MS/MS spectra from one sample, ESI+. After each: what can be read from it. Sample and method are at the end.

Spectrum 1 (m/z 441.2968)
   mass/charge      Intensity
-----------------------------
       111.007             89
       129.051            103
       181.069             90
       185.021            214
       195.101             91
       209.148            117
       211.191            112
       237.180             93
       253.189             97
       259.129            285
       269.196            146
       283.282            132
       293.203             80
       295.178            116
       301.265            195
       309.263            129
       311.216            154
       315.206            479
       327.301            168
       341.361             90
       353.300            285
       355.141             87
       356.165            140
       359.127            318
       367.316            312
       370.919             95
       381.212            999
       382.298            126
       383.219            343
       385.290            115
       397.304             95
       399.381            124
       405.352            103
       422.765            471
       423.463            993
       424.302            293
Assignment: Best ion formula, uncertain: C26H42NaO4+. This ion alone may not settle the call. Much of the strong signal is not assigned to this ion. Retention 85.5 min.

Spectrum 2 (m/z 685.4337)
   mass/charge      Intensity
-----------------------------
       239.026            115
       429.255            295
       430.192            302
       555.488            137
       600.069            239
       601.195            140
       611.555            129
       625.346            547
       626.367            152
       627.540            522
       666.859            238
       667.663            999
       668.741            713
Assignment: Ion formula C42H63NaO4P+; adduct and structure open. This ion alone may not settle the call. Retention 85.6 min.

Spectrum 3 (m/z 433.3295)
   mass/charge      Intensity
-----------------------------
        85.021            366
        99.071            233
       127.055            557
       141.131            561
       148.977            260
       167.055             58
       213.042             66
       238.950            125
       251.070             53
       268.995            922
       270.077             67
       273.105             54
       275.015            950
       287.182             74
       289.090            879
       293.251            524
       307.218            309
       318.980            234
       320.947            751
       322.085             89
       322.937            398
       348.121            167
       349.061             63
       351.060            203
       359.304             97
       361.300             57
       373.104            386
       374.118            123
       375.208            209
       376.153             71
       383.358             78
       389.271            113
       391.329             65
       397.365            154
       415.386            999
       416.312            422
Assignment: Best ion formula, uncertain: C27H45O4+. Much of the strong signal is not assigned to this ion. Retention 85.6 min.

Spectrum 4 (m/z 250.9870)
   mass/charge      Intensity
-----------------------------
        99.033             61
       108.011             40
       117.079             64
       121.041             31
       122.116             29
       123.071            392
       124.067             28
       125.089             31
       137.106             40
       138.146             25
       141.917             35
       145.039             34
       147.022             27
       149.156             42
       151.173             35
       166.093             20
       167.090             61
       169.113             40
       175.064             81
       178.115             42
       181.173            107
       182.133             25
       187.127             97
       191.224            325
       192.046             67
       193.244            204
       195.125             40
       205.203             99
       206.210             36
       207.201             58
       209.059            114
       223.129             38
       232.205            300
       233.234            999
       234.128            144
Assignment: Reads as inorganic or metal-containing ion. This scan alone may not settle the call. Retention 85.7 min.

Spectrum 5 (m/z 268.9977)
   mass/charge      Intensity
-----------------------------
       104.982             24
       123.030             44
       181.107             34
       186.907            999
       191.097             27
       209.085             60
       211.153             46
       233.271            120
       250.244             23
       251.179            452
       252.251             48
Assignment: Likely salt cluster ion: C6H9O6Na4+. This scan alone may not settle the call. Retention 85.7 min.

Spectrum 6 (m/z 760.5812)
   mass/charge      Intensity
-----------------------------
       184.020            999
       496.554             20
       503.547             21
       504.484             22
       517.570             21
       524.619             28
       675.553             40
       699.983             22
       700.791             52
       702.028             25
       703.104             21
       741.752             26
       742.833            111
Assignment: Ion formula C42H83NO8P+; adduct and structure open. This scan alone may not settle the call. Retention 85.8 min.

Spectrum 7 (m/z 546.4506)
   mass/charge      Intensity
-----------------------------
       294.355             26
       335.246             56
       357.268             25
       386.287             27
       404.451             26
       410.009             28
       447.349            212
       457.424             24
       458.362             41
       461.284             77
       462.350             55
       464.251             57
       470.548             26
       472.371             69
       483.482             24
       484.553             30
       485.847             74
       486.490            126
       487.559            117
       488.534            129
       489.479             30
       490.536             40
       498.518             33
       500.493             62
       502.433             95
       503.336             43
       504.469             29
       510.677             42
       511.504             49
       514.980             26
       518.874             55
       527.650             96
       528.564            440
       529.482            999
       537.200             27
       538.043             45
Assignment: Best ion formula, uncertain: C34H60NO4+. This scan alone may not settle the call. Much of the strong signal is not assigned to this ion. Retention 85.9 min.

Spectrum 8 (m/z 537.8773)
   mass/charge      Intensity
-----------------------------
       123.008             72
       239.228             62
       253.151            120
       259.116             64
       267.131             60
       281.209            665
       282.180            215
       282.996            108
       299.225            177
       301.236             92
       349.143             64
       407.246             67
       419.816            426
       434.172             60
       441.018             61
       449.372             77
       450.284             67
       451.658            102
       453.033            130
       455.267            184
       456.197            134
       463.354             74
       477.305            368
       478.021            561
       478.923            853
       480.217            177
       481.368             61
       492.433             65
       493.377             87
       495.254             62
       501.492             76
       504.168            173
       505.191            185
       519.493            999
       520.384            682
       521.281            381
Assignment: Reads as inorganic or metal-containing ion. This scan alone may not settle the call. Retention 86.0 min.

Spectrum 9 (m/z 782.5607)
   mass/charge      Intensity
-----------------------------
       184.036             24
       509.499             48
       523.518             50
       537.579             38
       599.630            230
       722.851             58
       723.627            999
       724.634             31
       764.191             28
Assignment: Ion formula C42H82NNaO8P+; adduct and structure open. This scan alone may not settle the call. Much of the strong signal is not assigned to this ion. Retention 86.0 min.

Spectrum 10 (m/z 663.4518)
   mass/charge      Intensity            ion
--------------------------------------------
       439.203            134   C26H32O4P+
       495.266            999   C30H40O4P+
       551.328            696   C34H48O4P+
       607.390            191 C38H56O4P+ loss of C4H8
Assignment: [M+H]+ of C42H63O4P; best candidate, uncertain: Tris(2,4-di-tert-butylphenyl)phosphate, CC(C)(C)c1ccc(OP(=O)(Oc2ccc(C(C)(C)C)cc2C(C)(C)C)Oc2ccc(C(C)(C)C)cc2C(C)(C)C)c(C(C)(C)C)c1. Class: Organic phosphoric acids and derivatives. Retention 86.1 min.
Possible structures for C42H63O4P [M+H]+ (probability): Tris(2,4-di-tert-butylphenyl)phosphate, CC(C)(C)c1ccc(OP(=O)(Oc2ccc(C(C)(C)C)cc2C(C)(C)C)Oc2ccc(C(C)(C)C)cc2C(C)(C)C)c(C(C)(C)C)c1 0.54; tris(3,5-ditert-butylphenyl) phosphate, CC(C)(C)c1cc(OP(=O)(Oc2cc(C(C)(C)C)cc(C(C)(C)C)c2)Oc2cc(C(C)(C)C)cc(C(C)(C)C)c2)cc(C(C)(C)C)c1 0.04; none of these 0.42

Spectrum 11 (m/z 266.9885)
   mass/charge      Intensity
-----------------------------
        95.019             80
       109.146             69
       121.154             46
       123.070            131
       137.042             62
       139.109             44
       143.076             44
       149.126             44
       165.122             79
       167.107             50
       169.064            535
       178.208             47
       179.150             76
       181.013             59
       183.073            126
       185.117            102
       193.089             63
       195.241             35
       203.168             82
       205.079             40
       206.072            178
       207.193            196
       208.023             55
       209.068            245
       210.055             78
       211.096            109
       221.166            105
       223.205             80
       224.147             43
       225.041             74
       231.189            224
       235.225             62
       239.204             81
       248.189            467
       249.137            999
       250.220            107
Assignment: Reads as inorganic or metal-containing ion. This scan alone may not settle the call. Retention 86.2 min.

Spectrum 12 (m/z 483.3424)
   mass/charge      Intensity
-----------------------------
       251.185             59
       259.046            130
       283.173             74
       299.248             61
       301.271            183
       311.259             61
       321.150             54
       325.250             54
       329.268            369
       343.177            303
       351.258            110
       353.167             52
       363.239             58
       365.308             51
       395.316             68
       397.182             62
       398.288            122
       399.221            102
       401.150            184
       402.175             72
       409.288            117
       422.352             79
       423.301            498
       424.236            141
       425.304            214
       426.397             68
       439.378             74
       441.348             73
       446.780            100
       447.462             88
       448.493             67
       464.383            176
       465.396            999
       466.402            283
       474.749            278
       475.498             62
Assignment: Best ion formula, uncertain: C29H48NaO4+. This ion alone may not settle the call. Retention 86.2 min.

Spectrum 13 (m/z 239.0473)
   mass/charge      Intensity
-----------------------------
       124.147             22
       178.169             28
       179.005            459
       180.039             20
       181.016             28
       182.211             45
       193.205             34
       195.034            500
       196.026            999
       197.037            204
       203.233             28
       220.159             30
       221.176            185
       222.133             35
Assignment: Reads as inorganic or metal-containing ion. This scan alone may not settle the call. Retention 86.3 min.

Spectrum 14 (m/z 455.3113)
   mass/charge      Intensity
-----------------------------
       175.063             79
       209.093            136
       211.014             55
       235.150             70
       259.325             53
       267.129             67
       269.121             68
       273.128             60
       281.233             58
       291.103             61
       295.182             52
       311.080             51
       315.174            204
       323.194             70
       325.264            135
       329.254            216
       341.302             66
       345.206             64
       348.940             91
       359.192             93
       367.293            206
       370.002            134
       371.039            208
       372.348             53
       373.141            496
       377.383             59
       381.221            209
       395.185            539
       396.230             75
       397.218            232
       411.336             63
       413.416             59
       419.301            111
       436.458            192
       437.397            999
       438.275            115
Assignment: Best ion formula, uncertain: C27H44NaO4+. This ion alone may not settle the call. Retention 86.4 min.

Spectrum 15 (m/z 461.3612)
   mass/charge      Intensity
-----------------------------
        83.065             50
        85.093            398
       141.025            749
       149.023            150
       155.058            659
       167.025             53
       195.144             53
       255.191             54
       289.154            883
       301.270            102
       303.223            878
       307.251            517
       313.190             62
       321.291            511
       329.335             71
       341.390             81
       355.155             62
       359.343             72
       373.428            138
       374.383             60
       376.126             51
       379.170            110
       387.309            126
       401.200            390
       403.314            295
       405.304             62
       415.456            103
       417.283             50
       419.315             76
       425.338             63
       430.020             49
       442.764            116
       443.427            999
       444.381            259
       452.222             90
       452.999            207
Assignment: Best ion formula, uncertain: C29H49O4+. This scan alone may not settle the call. Much of the strong signal is not assigned to this ion. Retention 86.4 min.

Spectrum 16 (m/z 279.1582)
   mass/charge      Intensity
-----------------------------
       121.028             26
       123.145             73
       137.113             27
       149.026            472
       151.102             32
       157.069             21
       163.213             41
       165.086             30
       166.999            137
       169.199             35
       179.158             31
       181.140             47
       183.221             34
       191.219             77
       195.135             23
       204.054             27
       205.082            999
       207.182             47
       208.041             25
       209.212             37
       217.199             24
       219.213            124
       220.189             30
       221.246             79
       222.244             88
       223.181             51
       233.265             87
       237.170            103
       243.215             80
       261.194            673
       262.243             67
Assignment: Best ion formula, uncertain: C16H23O4+. Much of the strong signal is not assigned to this ion. Retention 86.6 min.

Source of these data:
Sample origin: Homo sapiens
Instrument: LTQ Orbitrap Velos
Sample metadata: material: Calu-3 2B4 cells; treatment: MERS-CoV delta4b mutant infection; method: lipidomics, positive mode; time: 0 hours
Study: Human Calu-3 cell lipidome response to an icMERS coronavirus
